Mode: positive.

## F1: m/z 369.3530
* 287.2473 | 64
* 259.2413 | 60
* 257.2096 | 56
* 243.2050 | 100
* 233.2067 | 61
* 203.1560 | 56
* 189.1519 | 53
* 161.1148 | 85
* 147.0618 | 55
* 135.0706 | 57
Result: Tentative composition C27H45+. A better scan would help confirm this. Much of the strong signal is not assigned to this ion. Retention 29.0 min.

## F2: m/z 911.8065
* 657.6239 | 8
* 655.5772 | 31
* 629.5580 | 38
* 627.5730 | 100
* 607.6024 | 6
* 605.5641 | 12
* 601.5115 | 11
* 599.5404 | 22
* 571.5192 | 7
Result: Likely formula C57H108O6 ([M+Na]+, ion C57H108NaO6+). Likely class: Glycerolipids. A better scan would help confirm this. Confidence 0.81. Retention 29.3 min.
Peak assignments: m/z 599.5404 C38H72NaO3+; m/z 605.5641 C41H74NaO+

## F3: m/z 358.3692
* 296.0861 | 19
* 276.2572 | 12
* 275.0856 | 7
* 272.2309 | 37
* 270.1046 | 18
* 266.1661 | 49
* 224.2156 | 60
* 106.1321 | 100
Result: Tentative composition C22H48NO2+. Retention 29.2 min.

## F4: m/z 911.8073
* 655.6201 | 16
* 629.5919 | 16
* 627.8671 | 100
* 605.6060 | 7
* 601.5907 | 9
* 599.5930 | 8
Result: Composition C57H108NaO6+; not identified further. A better scan would help confirm this. Much of the strong signal is not assigned to this ion. Retention 29.1 min.

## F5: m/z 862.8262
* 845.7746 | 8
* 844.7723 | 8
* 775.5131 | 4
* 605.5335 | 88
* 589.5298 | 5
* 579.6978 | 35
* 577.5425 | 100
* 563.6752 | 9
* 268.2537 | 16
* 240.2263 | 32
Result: Tentative composition C55H108NO5+. Retention 29.3 min.

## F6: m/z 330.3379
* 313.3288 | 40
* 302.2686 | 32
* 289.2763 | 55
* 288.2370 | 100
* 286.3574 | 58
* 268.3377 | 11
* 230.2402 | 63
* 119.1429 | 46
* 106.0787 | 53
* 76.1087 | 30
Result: Tentative composition C20H44NO2+. Much of the strong signal is not assigned to this ion. Retention 28.9 min.

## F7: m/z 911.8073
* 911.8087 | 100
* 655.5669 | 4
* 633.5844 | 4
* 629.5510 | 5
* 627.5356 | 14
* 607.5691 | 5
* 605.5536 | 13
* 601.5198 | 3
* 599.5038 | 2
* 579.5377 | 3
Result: Likely formula C57H108O6 ([M+Na]+, ion C57H108NaO6+). Confidence 0.87. Retention 29.1 min.
Peak assignments: m/z 579.5377 C37H71O4+; m/z 599.5038 C37H68NaO4+; m/z 601.5198 C37H70NaO4+; m/z 605.5536 C39H73O4+; m/z 607.5691 C39H75O4+; m/z 627.5356 C39H72NaO4+; m/z 629.5510 C39H74NaO4+; m/z 633.5844 C41H77O4+; m/z 655.5669 C41H76NaO4+; m/z 911.8087 C57H108NaO6+ precursor

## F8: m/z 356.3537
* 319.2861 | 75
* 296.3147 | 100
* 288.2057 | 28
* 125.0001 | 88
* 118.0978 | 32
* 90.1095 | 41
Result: Composition C22H46NO2+; not identified further. Much of the strong signal is not assigned to this ion. Retention 28.8 min.

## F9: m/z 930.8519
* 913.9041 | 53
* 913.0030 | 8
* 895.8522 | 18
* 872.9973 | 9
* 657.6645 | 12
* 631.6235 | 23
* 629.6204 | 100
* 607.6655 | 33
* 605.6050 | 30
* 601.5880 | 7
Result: Tentative composition C59H112NO6+. Retention 28.8 min.

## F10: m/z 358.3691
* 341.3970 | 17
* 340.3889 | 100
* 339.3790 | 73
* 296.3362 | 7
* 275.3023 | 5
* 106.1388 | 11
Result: Tentative composition C22H48NO2+. Much of the strong signal is not assigned to this ion. Retention 28.9 min.

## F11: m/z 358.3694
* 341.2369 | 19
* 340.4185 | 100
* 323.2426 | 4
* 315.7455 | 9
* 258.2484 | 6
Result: Tentative composition C22H48NO2+. Much of the strong signal is not assigned to this ion. Retention 29.1 min.

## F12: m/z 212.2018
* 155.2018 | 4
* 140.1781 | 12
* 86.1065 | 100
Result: Tentative composition C13H26NO+. Much of the strong signal is not assigned to this ion. Retention 29.2 min.

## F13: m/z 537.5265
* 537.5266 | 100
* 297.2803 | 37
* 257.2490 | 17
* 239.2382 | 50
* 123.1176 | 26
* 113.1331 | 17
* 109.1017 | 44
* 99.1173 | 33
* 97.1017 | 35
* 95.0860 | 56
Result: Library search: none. Tentative formulas, best first: C35H69O3+, score 0.83. The first would be C35H68O3 as [M+H]+. Under C35H69O3+: assigned ions: 297.2803 C19H37O2+, 257.2490 C16H33O2+, 239.2382 C16H31O+, 123.1176 C9H15+, 113.1331 C8H17+, 109.1017 C8H13+, 99.1173 C7H15+, 97.1017 C7H13+, 95.0860 C7H11+. Retention 29.0 min.

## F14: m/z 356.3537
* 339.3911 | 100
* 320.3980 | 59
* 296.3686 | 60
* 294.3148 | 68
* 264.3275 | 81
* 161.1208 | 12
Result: Tentative composition C22H46NO2+. Much of the strong signal is not assigned to this ion. Retention 29.1 min.

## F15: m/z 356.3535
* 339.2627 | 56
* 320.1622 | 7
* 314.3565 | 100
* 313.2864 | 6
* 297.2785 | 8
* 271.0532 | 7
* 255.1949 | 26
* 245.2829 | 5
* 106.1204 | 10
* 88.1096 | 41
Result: Tentative composition C22H46NO2+. Much of the strong signal is not assigned to this ion. Retention 29.4 min.

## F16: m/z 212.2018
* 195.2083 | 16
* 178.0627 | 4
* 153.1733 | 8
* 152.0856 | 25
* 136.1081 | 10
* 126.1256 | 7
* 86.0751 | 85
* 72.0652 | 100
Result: Tentative composition C13H26NO+. A better scan would help confirm this. Much of the strong signal is not assigned to this ion. Retention 29.3 min.

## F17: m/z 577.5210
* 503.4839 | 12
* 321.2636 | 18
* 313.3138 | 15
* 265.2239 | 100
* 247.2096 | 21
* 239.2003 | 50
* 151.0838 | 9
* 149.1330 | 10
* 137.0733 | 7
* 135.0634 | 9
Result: Tentative composition C37H69O4+. A better scan would help confirm this. Much of the strong signal is not assigned to this ion. Retention 28.9 min.

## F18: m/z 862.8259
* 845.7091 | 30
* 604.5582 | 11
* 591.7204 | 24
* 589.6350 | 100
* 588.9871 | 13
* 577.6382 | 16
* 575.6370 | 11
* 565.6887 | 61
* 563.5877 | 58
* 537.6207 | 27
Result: Tentative composition C55H108NO5+. Retention 29.1 min.

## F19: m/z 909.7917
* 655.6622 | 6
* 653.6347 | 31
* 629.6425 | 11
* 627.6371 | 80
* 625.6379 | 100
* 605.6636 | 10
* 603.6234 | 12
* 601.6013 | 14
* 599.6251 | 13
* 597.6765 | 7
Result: Composition C57H106NaO6+; not identified further. A better scan would help confirm this. Retention 28.8 min.

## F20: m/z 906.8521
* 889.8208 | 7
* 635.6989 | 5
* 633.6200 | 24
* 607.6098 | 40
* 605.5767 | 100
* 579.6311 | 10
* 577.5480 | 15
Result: Tentative composition C57H112NO6+. Confidence 0.84. Retention 29.2 min.
Peak assignments: m/z 633.6200 C42H81O3+

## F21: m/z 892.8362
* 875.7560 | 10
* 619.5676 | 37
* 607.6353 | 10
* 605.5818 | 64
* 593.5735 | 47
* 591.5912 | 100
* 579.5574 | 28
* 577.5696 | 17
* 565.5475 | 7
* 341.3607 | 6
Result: Composition C56H110NO6+; not identified further. A better scan would help confirm this. Retention 28.9 min.

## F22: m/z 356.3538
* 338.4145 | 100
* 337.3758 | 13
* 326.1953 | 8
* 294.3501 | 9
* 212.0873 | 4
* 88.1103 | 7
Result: Tentative composition C22H46NO2+. Much of the strong signal is not assigned to this ion. Retention 29.0 min.

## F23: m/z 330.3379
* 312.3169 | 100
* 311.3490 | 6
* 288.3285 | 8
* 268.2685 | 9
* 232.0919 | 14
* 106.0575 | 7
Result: Tentative composition C20H44NO2+. Much of the strong signal is not assigned to this ion. Retention 29.2 min.

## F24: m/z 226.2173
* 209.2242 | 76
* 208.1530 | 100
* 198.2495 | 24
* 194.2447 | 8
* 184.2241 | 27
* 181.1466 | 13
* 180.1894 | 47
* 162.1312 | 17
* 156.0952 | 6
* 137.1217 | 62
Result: Tentative composition C14H28NO+. A better scan would help confirm this. Much of the strong signal is not assigned to this ion. Retention 29.3 min.

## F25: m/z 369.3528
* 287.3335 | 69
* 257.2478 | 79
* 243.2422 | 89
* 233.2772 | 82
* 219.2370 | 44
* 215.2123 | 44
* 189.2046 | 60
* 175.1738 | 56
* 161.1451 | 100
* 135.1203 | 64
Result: Composition C27H45+; not identified further. A better scan would help confirm this. Much of the strong signal is not assigned to this ion. Retention 29.2 min.

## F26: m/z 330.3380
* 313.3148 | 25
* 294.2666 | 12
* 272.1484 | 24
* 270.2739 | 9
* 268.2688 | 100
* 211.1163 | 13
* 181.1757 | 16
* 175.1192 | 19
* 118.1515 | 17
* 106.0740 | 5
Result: Tentative composition C20H44NO2+. Much of the strong signal is not assigned to this ion. Retention 29.1 min.

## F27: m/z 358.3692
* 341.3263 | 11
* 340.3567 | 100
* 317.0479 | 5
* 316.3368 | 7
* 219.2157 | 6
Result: Tentative composition C22H48NO2+. Retention 29.4 min.

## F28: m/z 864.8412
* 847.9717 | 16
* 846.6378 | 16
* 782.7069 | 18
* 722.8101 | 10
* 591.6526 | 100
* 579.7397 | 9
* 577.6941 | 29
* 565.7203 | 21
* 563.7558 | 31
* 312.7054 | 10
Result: Tentative composition C55H110NO5+. A better scan would help confirm this. Retention 29.4 min.

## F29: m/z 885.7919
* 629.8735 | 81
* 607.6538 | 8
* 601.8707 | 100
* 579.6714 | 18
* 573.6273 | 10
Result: Composition C55H106NaO6+; not identified further. A better scan would help confirm this. Much of the strong signal is not assigned to this ion. Retention 29.2 min.

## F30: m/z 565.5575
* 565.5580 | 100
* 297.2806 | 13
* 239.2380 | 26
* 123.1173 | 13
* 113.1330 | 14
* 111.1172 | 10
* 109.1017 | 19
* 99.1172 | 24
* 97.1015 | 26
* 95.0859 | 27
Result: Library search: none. Tentative formulas, best first: C37H73O3+, score 0.85. The first would be C37H72O3 as [M+H]+. Under C37H73O3+: peaks explained: 297.2806 C19H37O2+, 239.2380 C16H31O+, 123.1173 C9H15+, 113.1330 C8H17+, 111.1172 C8H15+, 109.1017 C8H13+, 99.1172 C7H15+, 97.1015 C7H13+, 95.0859 C7H11+. Retention 29.4 min.

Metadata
Sample origin: Homo sapiens
Acquired on: LTQ Orbitrap Velos
Sample: treatment: viral protein NSP7 plasmid; strain: HEK293T; material: cells; time: 48 h
Title: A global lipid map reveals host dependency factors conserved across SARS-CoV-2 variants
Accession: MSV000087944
